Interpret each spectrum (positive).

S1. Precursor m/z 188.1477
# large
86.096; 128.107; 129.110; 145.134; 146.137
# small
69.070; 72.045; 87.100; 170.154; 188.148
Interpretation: Best structure, with high confidence: N-(5-acetamidopentyl)acetamide, CC(=O)NCCCCCNC(C)=O (C9H18N2O2, [M+H]+). Class: Carboxylic acids and derivatives. What was isolated is the M+1 isotope of that ion. Confidence 0.90. Retention time: 0.8 min.

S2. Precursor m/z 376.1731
# large
86.096 [C5H12N+]; 376.173 [C18H27NNaO6+ precursor]
# small
55.970; 70.065 [C4H8N+]; 72.081 [C4H10N+]; 84.045 [C4H6NO+]; 84.081 [C5H10N+]; 85.084; 87.044 [C4H7O2+]; 116.071 [C5H10NO2+]; 120.081 [C8H10N+]; 129.102; 143.081; 200.129 [C10H18NO3+]; 201.123; 242.115 [C13H17NNaO2+]; 277.191; 320.674; 323.196; 334.356; 350.298
Interpretation: Ion C18H27NNaO6+, likely [M+Na]+ of C18H27NO6; structure open. Class: Phenols. Another ion of the same compound would help confirm this. Confidence 0.87. Retention time: 2.3 min.

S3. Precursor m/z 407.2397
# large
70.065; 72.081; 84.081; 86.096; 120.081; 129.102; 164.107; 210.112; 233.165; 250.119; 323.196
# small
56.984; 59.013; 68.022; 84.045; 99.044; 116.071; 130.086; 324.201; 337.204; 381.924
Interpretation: Low-mass fragments fit 164.107 C10H14NO+, 130.086 C6H12NO2+, 129.102 C6H13N2O+, 120.081 C8H10N+, 116.071 C5H10NO2+, 99.044 C5H7O2+, 86.096 C5H12N+, 84.081 C5H10N+, 84.045 C4H6NO+, 72.081 C4H10N+, 70.065 C4H8N+, 59.013 C2H3O2+. Possible markers: 120.081 (phenylalanine immonium), 86.096 (leucine or isoleucine immonium), 84.081 (lysine or pipecolate immonium). Tentative formulas, best first: C19H31N6O4+ (score 0.31, explains 83%). Retention time: 2.4 min.

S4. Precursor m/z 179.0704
# large
55.018 [C3H3O+]; 91.054 [C7H7+ (loss of C3H4O3)]; 99.044 [C5H7O2+ (loss of C5H4O)]; 105.034 [C7H5O+ (loss of C3H6O2)]; 105.070 [C8H9+ (loss of C2H2O3)]; 111.968; 119.049 [C8H7O+ (loss of C2H4O2)]; 121.101; 123.081 [C8H11O+ (loss of C2O2)]; 129.979; 133.065 [C9H9O+ (loss of CH2O2)]; 133.102; 139.964; 147.044 [C9H7O2+ (loss of CH4O)]; 161.060 [C10H9O2+ (loss of H2O)]; 174.985; 179.071 [C10H11O3+ precursor]
# small
89.060; 91.889; 93.070 [C7H9+ (loss of C3H2O3)]; 107.070; 137.096
Interpretation: Tentatively Coniferyl aldehyde, COc1cc(C=CC=O)ccc1O or a related isomer (C10H10O3, [M+H]+). Confidence 0.67. Retention time: 3.0 min.
Possible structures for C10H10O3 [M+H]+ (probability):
  26% Coniferyl aldehyde, COc1cc(C=CC=O)ccc1O
  21% 3-(3-hydroxy-4-methoxyphenyl)prop-2-enal, COc1ccc(C=CC=O)cc1O
  13% Methyl 4-hydroxycinnamate, COC(=O)C=Cc1ccc(O)cc1
  40% something else

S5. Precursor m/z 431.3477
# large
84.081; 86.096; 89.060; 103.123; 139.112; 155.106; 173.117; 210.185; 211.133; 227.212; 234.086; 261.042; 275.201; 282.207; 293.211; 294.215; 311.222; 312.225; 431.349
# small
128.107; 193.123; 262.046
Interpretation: Low-mass fragments fit 173.117 C9H17O3+, 155.106 C9H15O2+, 139.112 C9H15O+, 128.107 C7H14NO+, 103.123 C5H15N2+, 89.060 C4H9O2+, 86.096 C5H12N+, 84.081 C5H10N+. Possible markers: 89.060 (polyethylene glycol unit), 86.096 (leucine or isoleucine immonium), 84.081 (lysine or pipecolate immonium). Retention time: 3.1 min.

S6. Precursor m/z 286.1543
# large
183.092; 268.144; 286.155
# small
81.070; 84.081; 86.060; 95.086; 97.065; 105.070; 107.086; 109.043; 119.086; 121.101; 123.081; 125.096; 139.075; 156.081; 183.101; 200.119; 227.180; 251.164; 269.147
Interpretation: Precursor loses H2O to 268.144. Tentative formulas, best first: C16H20N3O2+ (score 0.83, explains 79%). The first would be C16H19N3O2 as [M+H]+. If C16H20N3O2+: assigned ions: 268.144 C16H18N3O+, 200.119 C12H14N3+, 183.092 C12H11N2+, 156.081 C11H10N+, 139.075 C8H11O2+, 125.096 C8H13O+, 123.081 C8H11O+, 121.101 C9H13+, 119.086 C9H11+, 107.086 C8H11+, 105.070 C8H9+, 97.065 C6H9O+, 95.086 C7H11+, 86.060 C4H8NO+, 84.081 C5H10N+, 81.070 C6H9+. Retention time: 3.3 min.

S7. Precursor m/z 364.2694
# large
67.055 [C5H7+]; 79.054 [C6H7+]; 81.070 [C6H9+]; 83.049 [C5H7O+]; 83.086 [C6H11+]; 85.065 [C5H9O+]; 93.070 [C7H9+]; 95.086 [C7H11+]; 97.065 [C6H9O+]; 107.086 [C8H11+]; 109.101 [C8H13+]; 121.101 [C9H13+]; 133.101 [C10H13+]; 139.112 [C9H15O+]; 150.091 [C9H12NO+]; 153.127 [C10H17O+]; 173.117 [C9H17O3+]; 177.127 [C12H17O+]; 210.113; 222.113; 275.201 [C18H27O2+ (loss of H11NO4)]; 293.210 [C18H29O3+ (loss of H9NO3)]
Interpretation: Best ion formula, uncertain: C18H38NO6+. Confidence 0.58. Retention time: 3.4 min.

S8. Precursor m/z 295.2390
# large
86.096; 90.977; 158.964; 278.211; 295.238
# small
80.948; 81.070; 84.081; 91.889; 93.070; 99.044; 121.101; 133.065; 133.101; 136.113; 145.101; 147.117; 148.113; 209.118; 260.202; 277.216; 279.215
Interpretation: Precursor loses H2O + NH3 to 260.202. Low-mass fragments fit 148.113 C10H14N+, 147.117 C11H15+, 145.101 C11H13+, 136.113 C9H14N+, 133.101 C10H13+, 121.101 C9H13+, 99.044 C5H7O2+, 93.070 C7H9+, 86.096 C5H12N+, 84.081 C5H10N+, 81.070 C6H9+. Possible markers: 86.096 (leucine or isoleucine immonium). Retention time: 3.5 min.

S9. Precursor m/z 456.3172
# large
59.050 [C3H7O+]; 131.070 [C6H11O3+]
# small
103.075 [C5H11O2+]; 117.091 [C6H13O2+]; 132.074; 285.254
Interpretation: Ion C21H46NO9+, likely [M+NH4]+ of C21H42O9; structure open. This scan alone may not settle the call. Confidence 0.87. Retention time: 3.8 min.
Possible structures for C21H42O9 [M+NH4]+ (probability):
  13% CC(O)COC(C)COC(C)COC(C)COC(C)COC(C)COC(C)C(=O)O (in silico)
  4% CC(O)COC(C)COC(C)COC(C)COC(C)COC(C)COCCC(=O)O
  83% something else

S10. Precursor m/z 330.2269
# large
81.070 [C6H9+]; 93.070 [C7H9+]; 95.086 [C7H11+]; 107.086 [C8H11+]; 109.101 [C8H13+]; 113.096 [C7H13O+]; 121.101 [C9H13+]; 133.101 [C10H13+]; 135.117 [C10H15+]; 139.112 [C9H15O+]; 147.117 [C11H15+]; 167.107 [C10H15O2+]; 213.164 [C16H21+]; 241.159 [C17H21O+ (loss of H11NO4)]; 249.185 [C16H25O2+ (loss of CH7NO3)]; 259.169 [C17H23O2+ (loss of H9NO3)]; 260.173; 277.180 [C17H25O3+ (loss of 2 H2O + NH3)]; 277.216; 278.183; 295.190 [C17H27O4+ (loss of H2O + NH3)]; 295.227
Interpretation: Ion C17H32NO5+, likely [M+NH4]+ of C17H28O5; structure open. Confidence 0.87. Retention time: 4.2 min.

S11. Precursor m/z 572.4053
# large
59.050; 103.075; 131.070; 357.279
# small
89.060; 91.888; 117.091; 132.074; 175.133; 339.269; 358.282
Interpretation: Low-mass fragments fit 131.070 C6H11O3+, 117.091 C6H13O2+, 103.075 C5H11O2+, 59.050 C3H7O+. Tentative formulas, best first: C33H54N3O5+ (score 0.43, explains 76%). Retention time: 4.3 min.

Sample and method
Organism or sample type: Homo sapiens
MS platform: Q Exactive
Preparation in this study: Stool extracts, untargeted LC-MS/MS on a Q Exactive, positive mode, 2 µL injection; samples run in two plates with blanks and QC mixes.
Method: positive mode, Q Exactive
Material: stool
Clinical group: schizophrenia
Dataset: Schizophrenia and aging study
